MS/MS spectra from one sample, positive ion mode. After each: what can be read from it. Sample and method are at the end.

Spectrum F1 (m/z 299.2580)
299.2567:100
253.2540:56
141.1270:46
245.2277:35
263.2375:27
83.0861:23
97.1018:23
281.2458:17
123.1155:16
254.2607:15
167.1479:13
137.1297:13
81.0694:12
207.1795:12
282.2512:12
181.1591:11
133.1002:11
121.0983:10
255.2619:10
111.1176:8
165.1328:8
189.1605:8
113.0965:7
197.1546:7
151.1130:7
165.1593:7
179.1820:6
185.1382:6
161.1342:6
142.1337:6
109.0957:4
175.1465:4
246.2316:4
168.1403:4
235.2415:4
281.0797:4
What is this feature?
Ion C18H35O3+, likely [M+H]+ of C18H34O3; structure open. Retention time: 5.7 min.

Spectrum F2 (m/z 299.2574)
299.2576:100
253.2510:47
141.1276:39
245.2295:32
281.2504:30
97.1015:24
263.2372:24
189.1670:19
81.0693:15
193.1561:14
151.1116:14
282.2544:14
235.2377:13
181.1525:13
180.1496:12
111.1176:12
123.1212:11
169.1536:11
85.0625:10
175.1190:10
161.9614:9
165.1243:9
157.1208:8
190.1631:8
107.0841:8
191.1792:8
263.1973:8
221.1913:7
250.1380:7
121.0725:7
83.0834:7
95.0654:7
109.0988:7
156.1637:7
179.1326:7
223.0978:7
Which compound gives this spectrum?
Composition C18H35O3+; not identified further. Retention time: 5.7 min.

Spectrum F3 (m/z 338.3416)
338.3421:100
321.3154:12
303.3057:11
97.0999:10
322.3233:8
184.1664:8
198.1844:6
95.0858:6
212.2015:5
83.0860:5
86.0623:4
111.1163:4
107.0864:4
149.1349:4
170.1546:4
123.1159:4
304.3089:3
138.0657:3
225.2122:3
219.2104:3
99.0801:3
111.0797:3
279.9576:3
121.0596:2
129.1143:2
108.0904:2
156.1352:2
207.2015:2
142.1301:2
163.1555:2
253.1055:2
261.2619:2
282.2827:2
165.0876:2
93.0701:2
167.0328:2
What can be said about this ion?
Tentatively the lipid FA 22:1 amide (C22H43NO, [M+H]+). Retention time: 7.8 min.

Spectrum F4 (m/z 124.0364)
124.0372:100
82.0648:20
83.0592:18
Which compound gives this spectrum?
Ion formula probably C4H7NNaO2+. A better scan would help confirm this. Retention time: 7.9 min.

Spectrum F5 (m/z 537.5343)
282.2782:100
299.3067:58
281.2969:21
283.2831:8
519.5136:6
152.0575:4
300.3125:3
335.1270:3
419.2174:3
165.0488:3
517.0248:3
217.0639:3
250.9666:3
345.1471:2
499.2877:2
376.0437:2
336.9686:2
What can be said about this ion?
Tentatively N-[2-(hexadecanoylamino)ethyl]hexadecanamide, CCCCCCCCCCCCCCCC(=O)NCCNC(=O)CCCCCCCCCCCCCCC or a related isomer (C34H68N2O2, [M+H]+). Likely class: Fatty Acyls. A better scan would help confirm this. Estimated probability 0.63. Retention time: 7.5 min.
Peaks:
  m/z 282.2782 C18H36NO+
Structure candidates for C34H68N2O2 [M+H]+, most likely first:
  N-[2-(hexadecanoylamino)ethyl]hexadecanamide, CCCCCCCCCCCCCCCC(=O)NCCNC(=O)CCCCCCCCCCCCCCC, p=63%
  other, p=37%

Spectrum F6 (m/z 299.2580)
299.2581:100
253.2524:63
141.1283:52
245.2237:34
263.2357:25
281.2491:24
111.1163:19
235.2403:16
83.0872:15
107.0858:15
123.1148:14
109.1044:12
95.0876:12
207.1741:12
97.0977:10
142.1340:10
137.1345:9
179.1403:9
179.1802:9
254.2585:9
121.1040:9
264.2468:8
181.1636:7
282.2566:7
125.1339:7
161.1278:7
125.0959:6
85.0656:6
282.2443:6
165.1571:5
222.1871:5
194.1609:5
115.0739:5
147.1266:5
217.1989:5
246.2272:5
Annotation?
Composition C18H35O3+; not identified further. A better scan would help confirm this. Retention time: 5.6 min.

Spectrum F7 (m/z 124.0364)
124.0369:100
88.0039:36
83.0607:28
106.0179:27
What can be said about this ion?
Ion formula probably C6H6NO2+. Retention time: 7.8 min.

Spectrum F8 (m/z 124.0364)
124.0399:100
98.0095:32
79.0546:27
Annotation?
Ion formula probably C4H7NNaO2+. A better scan would help confirm this. Retention time: 7.9 min.

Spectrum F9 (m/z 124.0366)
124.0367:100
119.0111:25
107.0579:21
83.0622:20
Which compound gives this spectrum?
Ion formula probably C4H7NNaO2+. A better scan would help confirm this. Retention time: 7.8 min.

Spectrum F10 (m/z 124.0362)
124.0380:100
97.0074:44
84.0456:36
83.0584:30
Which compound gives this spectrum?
Ion formula probably C4H7NNaO2+. A better scan would help confirm this. Retention time: 7.9 min.

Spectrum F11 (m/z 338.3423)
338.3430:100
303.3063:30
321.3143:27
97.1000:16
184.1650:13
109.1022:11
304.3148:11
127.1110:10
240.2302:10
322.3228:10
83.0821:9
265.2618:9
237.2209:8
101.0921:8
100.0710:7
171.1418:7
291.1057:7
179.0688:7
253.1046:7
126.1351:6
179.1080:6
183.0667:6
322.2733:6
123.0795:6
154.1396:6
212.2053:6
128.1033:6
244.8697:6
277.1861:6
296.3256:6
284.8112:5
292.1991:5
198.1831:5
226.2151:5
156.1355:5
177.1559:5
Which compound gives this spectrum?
Ion formula probably C22H44NO+. Retention time: 7.8 min.

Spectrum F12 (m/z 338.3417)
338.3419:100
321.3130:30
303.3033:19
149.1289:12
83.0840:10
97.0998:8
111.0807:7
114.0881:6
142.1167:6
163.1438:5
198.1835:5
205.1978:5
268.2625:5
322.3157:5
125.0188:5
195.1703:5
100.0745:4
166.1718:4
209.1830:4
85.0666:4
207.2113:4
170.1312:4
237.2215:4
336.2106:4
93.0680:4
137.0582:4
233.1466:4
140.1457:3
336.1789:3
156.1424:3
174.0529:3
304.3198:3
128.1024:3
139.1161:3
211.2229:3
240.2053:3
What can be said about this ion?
Likely the lipid FA 22:1 amide (C22H43NO, [M+H]+). Retention time: 7.8 min.

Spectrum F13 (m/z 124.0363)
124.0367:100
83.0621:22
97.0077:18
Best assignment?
Ion formula probably C4H7NNaO2+. A better scan would help confirm this. Retention time: 7.9 min.

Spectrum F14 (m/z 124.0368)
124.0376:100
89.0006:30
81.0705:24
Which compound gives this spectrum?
Ion formula probably C4H7NNaO2+. A better scan would help confirm this. Retention time: 7.9 min.

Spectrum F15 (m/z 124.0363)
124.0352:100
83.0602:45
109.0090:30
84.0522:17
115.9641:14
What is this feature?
Ion formula probably C4H7NNaO2+. A better scan would help confirm this. Retention time: 7.8 min.

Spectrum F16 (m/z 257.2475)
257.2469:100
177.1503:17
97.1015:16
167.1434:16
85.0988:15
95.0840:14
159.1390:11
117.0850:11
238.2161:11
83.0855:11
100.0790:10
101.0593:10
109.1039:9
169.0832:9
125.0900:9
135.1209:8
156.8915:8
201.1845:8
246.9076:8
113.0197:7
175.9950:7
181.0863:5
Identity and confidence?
Ion C16H33O2+, likely [M+H]+ of C16H32O2; structure open. Retention time: 6.8 min.

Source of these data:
Species: Homo sapiens
Instrument: maXis
Material: feces
Method: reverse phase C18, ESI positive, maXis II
Clinical group: liver cirrhosis
Extract: methanol-water (1:1)
Data set: twin study
Keywords: fecal, NAFLD, twins
MassIVE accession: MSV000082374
